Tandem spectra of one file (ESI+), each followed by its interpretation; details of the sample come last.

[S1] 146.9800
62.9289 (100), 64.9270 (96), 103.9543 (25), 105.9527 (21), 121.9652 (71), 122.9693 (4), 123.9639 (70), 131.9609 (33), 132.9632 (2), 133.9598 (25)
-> Likely inorganic or metal-containing ion. RT = 11.8 min

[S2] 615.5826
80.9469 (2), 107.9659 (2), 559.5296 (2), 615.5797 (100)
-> Likely inorganic or metal-containing ion. This scan alone may not settle the call. RT = 11.8 min

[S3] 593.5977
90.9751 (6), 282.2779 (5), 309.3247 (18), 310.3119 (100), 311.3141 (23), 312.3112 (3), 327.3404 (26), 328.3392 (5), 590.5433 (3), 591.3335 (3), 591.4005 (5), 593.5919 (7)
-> Best ion formula, uncertain: C38H77N2O2+. This spectrum alone may not be enough to confirm it. RT = 11.8 min.
Structure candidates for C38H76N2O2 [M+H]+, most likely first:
  CCCCCCCCCCCCCCCCCC(=O)NCCNC(=O)CCCCCCCCCCCCCCCCC 0.52
  N-(2-aminoethyl)-N-octadecanoyloctadecanamide, CCCCCCCCCCCCCCCCCC(=O)N(CCN)C(=O)CCCCCCCCCCCCCCCCC 0.03
  none of these 0.45
Peaks:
  310.3119 C20H40NO+
  593.5919 precursor

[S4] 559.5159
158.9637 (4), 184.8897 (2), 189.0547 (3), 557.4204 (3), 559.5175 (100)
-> Likely inorganic or metal-containing ion. This scan alone may not settle the call. RT = 11.9 min

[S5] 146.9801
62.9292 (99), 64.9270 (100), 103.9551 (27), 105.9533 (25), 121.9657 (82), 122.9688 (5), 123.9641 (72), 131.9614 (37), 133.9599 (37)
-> Likely inorganic or metal-containing ion. RT = 12.1 min

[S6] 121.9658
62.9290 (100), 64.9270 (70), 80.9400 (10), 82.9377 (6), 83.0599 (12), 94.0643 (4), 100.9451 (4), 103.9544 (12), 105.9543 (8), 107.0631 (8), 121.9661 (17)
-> Likely inorganic or metal-containing ion. RT = 12.1 min

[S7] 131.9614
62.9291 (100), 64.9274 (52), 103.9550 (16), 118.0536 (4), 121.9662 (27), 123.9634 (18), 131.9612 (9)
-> Likely inorganic or metal-containing ion. RT = 12.1 min

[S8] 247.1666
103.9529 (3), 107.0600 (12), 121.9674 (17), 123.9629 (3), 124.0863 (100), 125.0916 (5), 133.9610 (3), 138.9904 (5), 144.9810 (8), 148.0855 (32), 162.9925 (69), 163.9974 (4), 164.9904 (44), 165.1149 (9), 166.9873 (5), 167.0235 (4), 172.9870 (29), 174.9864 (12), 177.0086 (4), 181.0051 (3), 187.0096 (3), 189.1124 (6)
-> Best ion formula, uncertain: C12H19N6+. Much of the strong signal is not assigned to this ion. RT = 12.2 min

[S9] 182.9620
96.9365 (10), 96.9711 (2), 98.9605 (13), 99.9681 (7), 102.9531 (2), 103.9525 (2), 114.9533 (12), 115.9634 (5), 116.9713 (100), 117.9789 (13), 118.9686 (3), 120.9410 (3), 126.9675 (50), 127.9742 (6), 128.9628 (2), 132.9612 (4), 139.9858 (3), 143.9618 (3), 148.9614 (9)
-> Likely inorganic or metal-containing ion. RT = 12.2 min

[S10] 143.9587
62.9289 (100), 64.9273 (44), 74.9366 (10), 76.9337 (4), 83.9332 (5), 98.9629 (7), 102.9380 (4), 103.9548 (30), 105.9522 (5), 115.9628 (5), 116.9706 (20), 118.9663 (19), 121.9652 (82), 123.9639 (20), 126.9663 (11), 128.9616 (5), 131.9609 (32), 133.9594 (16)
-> Likely inorganic or metal-containing ion. RT = 12.2 min

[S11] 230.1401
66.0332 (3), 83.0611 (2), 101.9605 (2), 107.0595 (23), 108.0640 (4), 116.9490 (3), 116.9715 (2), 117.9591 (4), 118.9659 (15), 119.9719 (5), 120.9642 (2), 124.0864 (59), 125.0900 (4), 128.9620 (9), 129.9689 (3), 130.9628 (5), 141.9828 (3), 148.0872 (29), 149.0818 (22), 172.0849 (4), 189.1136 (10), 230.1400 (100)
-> Best ion formula, uncertain: C12H16N5+. This scan alone may not settle the call. RT = 12.2 min.
Peaks:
  66.0332 C4H4N+
  83.0611 C4H7N2+
  107.0595 C6H7N2+
  124.0864 C6H10N3+
  148.0872 C8H10N3+
  149.0818 C7H9N4+
  189.1136 C10H13N4+
  230.1400 precursor

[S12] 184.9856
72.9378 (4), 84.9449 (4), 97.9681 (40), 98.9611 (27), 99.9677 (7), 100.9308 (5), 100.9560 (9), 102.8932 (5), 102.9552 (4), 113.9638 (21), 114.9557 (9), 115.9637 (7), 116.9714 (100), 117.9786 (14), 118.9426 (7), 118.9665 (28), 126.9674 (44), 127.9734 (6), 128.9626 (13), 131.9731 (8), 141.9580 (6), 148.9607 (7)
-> Likely inorganic or metal-containing ion. RT = 12.3 min

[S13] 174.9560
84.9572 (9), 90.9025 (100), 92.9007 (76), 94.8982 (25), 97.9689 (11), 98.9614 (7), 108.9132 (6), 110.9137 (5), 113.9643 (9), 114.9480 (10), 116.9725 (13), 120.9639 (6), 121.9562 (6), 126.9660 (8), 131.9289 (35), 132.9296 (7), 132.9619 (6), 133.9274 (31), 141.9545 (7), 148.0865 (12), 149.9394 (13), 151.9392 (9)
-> Likely inorganic or metal-containing ion. RT = 12.3 min

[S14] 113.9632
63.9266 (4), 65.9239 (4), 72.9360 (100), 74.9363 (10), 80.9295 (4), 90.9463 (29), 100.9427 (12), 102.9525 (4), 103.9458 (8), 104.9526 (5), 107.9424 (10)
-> Likely inorganic or metal-containing ion. RT = 12.3 min

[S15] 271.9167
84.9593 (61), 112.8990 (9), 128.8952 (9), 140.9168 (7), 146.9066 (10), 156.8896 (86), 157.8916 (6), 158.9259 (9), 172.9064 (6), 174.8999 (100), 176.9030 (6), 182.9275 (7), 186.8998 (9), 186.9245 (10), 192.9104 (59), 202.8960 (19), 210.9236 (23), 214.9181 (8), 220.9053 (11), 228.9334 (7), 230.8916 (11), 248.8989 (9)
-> Likely inorganic or metal-containing ion. RT = 12.4 min

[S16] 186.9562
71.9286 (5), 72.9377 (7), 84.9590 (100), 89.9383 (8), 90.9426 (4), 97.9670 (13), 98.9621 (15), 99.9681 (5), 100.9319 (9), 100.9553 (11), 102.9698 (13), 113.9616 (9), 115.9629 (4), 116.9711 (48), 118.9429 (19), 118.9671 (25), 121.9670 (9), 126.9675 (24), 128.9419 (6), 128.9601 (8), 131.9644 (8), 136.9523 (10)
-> Likely inorganic or metal-containing ion. RT = 12.4 min

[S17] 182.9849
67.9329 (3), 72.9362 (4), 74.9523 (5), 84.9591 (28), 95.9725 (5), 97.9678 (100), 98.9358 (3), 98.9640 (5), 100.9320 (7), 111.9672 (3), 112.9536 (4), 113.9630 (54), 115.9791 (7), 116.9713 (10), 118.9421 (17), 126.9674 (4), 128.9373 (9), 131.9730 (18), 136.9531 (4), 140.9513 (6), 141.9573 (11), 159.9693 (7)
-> Likely inorganic or metal-containing ion. RT = 12.4 min

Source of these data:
Instrument: maXis
Method: C18 UHPLC, maXis Q-TOF, positive mode
Run type: blank
Study: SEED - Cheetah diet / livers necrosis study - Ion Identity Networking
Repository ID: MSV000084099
